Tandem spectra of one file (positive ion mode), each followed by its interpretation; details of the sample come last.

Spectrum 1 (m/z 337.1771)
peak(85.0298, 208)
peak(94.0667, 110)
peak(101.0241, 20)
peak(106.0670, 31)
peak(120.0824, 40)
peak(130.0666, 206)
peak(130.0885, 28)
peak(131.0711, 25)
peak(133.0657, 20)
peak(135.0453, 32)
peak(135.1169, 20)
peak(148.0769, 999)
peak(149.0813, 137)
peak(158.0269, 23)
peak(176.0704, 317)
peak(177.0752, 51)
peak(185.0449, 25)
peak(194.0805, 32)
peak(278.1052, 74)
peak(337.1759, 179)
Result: Tentative composition C17H25N2O5+. Retention 178 s.
Chance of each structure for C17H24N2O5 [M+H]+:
C[N+](C)(C)CC(CC(=O)[O-])OC(=O)CCC(=O)Nc1ccccc1 (in silico): 14%
not listed: 86%
Peaks:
m/z 85.0298 C4H5O2+
m/z 94.0667 C6H8N+
m/z 120.0824 C8H10N+
m/z 130.0666 C9H8N+
m/z 148.0769 C9H10NO+
m/z 176.0704 C10H10NO2+
m/z 278.1052 C14H16NO5+
m/z 337.1759 C17H25N2O5+ precursor

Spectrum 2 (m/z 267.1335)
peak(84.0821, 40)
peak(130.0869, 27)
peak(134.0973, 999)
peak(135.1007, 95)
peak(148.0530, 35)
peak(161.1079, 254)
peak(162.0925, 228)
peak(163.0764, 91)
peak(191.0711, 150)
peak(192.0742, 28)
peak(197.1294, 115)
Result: C13H19N2O4+; most likely C13H18N2O4 as [M+H]+. No structure assigned. Class: Carboxylic acids and derivatives. A better scan would help confirm this. Retention 199 s.
Chance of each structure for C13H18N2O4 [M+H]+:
CC(=O)NC(CCCCn1cccc1C=O)C(=O)O (in silico): 16%
not listed: 84%
Peaks:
m/z 84.0821 C5H10N+
m/z 134.0973 C9H12N+
m/z 161.1079 C10H13N2+
m/z 162.0925 C10H12NO+
m/z 163.0764 C10H11O2+
m/z 191.0711 C11H11O3+
m/z 197.1294 C10H17N2O2+

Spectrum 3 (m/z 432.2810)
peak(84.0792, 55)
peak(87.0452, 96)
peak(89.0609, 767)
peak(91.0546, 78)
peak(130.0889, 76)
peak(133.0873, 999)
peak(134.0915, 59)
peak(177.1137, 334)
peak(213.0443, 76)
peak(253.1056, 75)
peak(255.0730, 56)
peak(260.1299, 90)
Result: Likely Nonaethylene glycol, OCCOCCOCCOCCOCCOCCOCCOCCOCCO (C18H38O10, [M+NH4]+). Retention 181 s.
Chance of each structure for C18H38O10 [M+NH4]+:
Nonaethylene glycol, OCCOCCOCCOCCOCCOCCOCCOCCOCCO: 84%
not listed: 16%
Peaks:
m/z 87.0452 C4H7O2+
m/z 89.0609 C4H9O2+
m/z 91.0546 C7H7+
m/z 133.0873 C6H13O3+
m/z 177.1137 C8H17O4+

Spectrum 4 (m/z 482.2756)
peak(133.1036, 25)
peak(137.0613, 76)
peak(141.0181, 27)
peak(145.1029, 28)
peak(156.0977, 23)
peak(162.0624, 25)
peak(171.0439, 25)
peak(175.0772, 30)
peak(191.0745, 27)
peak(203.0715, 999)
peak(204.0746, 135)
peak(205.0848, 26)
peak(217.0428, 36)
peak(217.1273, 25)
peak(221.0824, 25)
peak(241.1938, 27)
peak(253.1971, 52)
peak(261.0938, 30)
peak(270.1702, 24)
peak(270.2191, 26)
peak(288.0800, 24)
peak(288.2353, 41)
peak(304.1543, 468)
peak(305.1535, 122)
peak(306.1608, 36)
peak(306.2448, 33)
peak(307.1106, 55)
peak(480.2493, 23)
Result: Composition C25H40NO8+; not identified further. A better scan would help confirm this. Retention 199 s.
Peaks:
m/z 137.0613 C8H9O2+
m/z 203.0715 C12H11O3+
m/z 253.1971 C19H25+
m/z 288.2353 C19H30NO+

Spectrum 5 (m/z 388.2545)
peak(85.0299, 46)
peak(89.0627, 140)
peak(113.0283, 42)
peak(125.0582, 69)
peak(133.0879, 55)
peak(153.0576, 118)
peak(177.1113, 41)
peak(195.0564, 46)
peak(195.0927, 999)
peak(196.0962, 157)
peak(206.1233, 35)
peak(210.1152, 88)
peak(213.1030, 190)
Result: Composition C16H38NO9+; not identified further. A better scan would help confirm this. Much of the strong signal is not assigned to this ion. Retention 172 s.

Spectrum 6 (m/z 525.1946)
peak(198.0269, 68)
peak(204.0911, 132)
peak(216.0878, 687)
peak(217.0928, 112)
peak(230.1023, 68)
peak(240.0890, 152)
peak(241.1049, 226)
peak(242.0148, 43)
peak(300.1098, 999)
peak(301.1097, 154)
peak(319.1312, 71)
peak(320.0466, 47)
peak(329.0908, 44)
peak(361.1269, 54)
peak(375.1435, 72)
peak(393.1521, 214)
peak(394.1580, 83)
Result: [M+H]+ of C21H28N6O10; best candidate, uncertain: COC(=O)NC(C(=O)OC)C(O)Cc1c(C)nc2n(C)c3c(ncn3C3OC(CO)C(O)C3O)c(=O)n12. Retention 168 s.
Chance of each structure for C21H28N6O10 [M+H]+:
COC(=O)NC(C(=O)OC)C(O)Cc1c(C)nc2n(C)c3c(ncn3C3OC(CO)C(O)C3O)c(=O)n12: 56%
not listed: 44%
Peaks:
m/z 204.0911 C11H12N2O2+•
m/z 242.0148 C5H8NO10+
m/z 319.1312 C16H19N2O5+

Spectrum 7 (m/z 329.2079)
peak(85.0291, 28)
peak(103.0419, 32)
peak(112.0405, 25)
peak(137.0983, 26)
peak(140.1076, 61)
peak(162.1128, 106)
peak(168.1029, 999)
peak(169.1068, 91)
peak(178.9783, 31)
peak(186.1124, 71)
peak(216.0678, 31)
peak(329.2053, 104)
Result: C16H29N2O5+; most likely C16H28N2O5 as [M+H]+. No structure assigned. Retention 145 s.
Chance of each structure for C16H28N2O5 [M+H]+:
C[N+](C)(C)CC(CC(=O)[O-])OC(=O)CCC(=O)N1CCCCC1 (in silico): 18%
not listed: 82%
Peaks:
m/z 140.1076 C8H14NO+
m/z 162.1128 C7H16NO3+
m/z 168.1029 C9H14NO2+
m/z 186.1124 C9H16NO3+

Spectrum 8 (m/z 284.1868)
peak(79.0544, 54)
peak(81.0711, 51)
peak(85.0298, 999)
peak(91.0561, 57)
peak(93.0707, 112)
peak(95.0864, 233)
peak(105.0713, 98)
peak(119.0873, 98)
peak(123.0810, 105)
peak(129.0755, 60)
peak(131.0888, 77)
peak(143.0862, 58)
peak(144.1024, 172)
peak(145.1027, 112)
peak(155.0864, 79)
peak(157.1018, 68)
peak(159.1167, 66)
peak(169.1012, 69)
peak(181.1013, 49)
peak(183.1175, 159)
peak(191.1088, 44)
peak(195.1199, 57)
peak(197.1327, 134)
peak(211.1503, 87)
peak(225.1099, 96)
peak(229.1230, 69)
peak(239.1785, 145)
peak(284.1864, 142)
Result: Composition C15H26NO4+; not identified further. A better scan would help confirm this. Retention 195 s.
Peaks:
m/z 79.0544 C6H7+
m/z 81.0711 C6H9+
m/z 85.0298 C4H5O2+
m/z 93.0707 C7H9+
m/z 95.0864 C7H11+
m/z 105.0713 C8H9+
m/z 119.0873 C9H11+
m/z 123.0810 C8H11O+
m/z 143.0862 C11H11+
m/z 144.1024 C7H14NO2+
m/z 145.1027 C11H13+
m/z 155.0864 C12H11+
m/z 157.1018 C12H13+
m/z 159.1167 C12H15+
m/z 169.1012 C13H13+
m/z 181.1013 C14H13+
m/z 183.1175 C14H15+
m/z 191.1088 C12H15O2+
m/z 284.1864 C15H26NO4+ precursor

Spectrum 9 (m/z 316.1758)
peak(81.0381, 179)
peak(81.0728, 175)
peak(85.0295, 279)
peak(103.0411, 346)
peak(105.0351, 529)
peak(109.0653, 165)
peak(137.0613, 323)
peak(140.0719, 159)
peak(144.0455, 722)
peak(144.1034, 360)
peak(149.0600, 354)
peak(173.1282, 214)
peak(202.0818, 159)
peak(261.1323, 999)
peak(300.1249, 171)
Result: Composition C15H26NO6+; not identified further. A better scan would help confirm this. Retention 139 s.
Peaks:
m/z 85.0295 C4H5O2+
m/z 103.0411 C7H5N+•
m/z 105.0351 C7H5O+
m/z 109.0653 C7H9O+
m/z 137.0613 C8H9O2+
m/z 140.0719 C7H10NO2+
m/z 144.0455 C9H6NO+
m/z 144.1034 C7H14NO2+
m/z 149.0600 C9H9O2+

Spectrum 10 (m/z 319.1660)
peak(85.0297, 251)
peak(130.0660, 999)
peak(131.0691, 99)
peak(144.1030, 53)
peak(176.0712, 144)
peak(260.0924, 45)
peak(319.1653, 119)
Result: [M+H]+ of C17H22N2O4; best candidate, uncertain: C[N+](C)(C)CC(CC(=O)[O-])OC(=O)Cc1c[nH]c2ccccc12. Class: Indoles and derivatives. Retention 176 s.
Chance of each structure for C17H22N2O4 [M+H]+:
C[N+](C)(C)CC(CC(=O)[O-])OC(=O)Cc1c[nH]c2ccccc12: 64%
not listed: 36%
Peaks:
m/z 85.0297 C4H5O2+
m/z 130.0660 C9H8N+
m/z 144.1030 C7H14NO2+
m/z 176.0712 C10H10NO2+
m/z 260.0924 C14H14NO4+
m/z 319.1653 C17H23N2O4+ precursor

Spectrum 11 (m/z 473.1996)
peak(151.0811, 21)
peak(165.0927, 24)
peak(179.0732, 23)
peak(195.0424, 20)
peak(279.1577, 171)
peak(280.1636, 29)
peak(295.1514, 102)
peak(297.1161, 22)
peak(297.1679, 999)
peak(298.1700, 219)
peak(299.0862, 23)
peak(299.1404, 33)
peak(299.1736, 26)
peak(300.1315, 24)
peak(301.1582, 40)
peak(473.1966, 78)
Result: C20H34NaO11+; most likely C20H34O11 as [M+Na]+. No structure assigned. Retention 203 s.
Peaks:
m/z 279.1577 C14H24NaO4+
m/z 295.1514 C14H24NaO5+
m/z 297.1679 C14H26NaO5+

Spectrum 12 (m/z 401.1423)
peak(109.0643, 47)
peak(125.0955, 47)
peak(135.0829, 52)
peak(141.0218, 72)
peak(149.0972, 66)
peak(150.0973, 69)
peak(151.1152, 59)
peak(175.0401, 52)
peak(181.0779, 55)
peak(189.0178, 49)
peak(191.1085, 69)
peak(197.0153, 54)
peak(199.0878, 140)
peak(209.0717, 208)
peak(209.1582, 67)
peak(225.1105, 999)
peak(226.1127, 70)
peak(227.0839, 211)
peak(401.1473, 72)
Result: Tentative composition C16H26NaO10+. This ion alone may not settle the call. Retention 171 s.
Peaks:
m/z 125.0955 C6H14NaO+
m/z 149.0972 C10H13O+
m/z 175.0401 C10H7O3+
m/z 191.1085 C12H15O2+
m/z 225.1105 C10H18NaO4+
m/z 401.1473 C16H26NaO10+ precursor

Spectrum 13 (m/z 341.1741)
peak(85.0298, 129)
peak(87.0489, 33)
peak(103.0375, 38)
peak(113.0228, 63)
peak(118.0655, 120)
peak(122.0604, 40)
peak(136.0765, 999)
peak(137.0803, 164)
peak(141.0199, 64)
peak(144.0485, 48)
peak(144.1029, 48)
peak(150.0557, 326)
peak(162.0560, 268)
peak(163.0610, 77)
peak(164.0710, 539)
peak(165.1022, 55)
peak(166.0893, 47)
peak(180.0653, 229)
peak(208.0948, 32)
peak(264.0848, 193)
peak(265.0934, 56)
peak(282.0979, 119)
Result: By mass alone: 118.0655 C8H8N+, 85.0298 C4H5O2+. Formula: undetermined. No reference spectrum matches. Retention 161 s.

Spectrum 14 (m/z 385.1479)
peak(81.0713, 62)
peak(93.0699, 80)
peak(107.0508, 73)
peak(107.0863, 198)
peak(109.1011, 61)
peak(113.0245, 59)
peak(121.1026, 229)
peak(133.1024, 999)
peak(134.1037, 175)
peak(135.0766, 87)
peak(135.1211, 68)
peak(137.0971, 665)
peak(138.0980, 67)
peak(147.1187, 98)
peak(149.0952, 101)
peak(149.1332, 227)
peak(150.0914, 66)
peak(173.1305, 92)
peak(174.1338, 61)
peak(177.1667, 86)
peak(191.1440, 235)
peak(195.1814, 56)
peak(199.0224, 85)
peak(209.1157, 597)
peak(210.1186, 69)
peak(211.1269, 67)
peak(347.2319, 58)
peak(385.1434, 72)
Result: Tentative composition C16H26NaO9+. Retention 209 s.
Peaks:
m/z 81.0713 C6H9+
m/z 93.0699 C7H9+
m/z 107.0508 C7H7O+
m/z 107.0863 C8H11+
m/z 109.1011 C8H13+
m/z 113.0245 C5H5O3+
m/z 121.1026 C9H13+
m/z 133.1024 C10H13+
m/z 137.0971 C9H13O+
m/z 147.1187 C11H15+
m/z 149.0952 C8H14NaO+
m/z 149.1332 C11H17+
m/z 191.1440 C13H19O+
m/z 199.0224 C6H8NaO6+
m/z 209.1157 C10H18NaO3+

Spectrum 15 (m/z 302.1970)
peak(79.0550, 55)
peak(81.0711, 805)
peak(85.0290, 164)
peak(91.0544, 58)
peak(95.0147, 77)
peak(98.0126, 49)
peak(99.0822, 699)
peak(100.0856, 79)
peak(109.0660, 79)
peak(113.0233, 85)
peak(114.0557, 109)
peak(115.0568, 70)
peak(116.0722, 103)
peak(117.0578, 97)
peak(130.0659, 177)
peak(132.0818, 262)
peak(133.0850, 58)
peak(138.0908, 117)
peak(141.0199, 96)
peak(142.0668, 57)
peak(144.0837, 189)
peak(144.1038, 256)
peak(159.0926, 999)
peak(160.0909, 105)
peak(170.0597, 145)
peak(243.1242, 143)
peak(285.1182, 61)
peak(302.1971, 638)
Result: C15H28NO5+; most likely C15H27NO5 as [M+H]+. No structure assigned. A better scan would help confirm this. Retention 169 s.
Chance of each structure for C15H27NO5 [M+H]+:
CC1CCCC(CC(=O)OC(CC(=O)[O-])C[N+](C)(C)C)O1 (in silico): 11%
CCC1CCC(CC(=O)OC(CC(=O)[O-])C[N+](C)(C)C)O1 (in silico): 3%
not listed: 86%
Peaks:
m/z 79.0550 C6H7+
m/z 81.0711 C6H9+
m/z 85.0290 C4H5O2+
m/z 91.0544 C7H7+
m/z 99.0822 C6H11O+
m/z 109.0660 C7H9O+
m/z 113.0233 C5H5O3+
m/z 114.0557 C5H8NO2+
m/z 116.0722 C5H10NO2+
m/z 130.0659 C9H8N+
m/z 132.0818 C9H10N+
m/z 141.0199 C6H5O4+
m/z 142.0668 C10H8N+
m/z 144.1038 C7H14NO2+
m/z 170.0597 C8H10O4+•
m/z 243.1242 C12H19O5+
m/z 302.1971 C15H28NO5+ precursor

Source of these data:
Source: Homo sapiens
Instrument: maXis
Treatment: before probiotic supplement
Method: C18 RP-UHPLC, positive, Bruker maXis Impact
Material: urine
Clinical group: pregnant
Study: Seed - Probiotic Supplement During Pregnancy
Tags: vaginal swabs, rectal swabs, urine, probiotic, pregnant
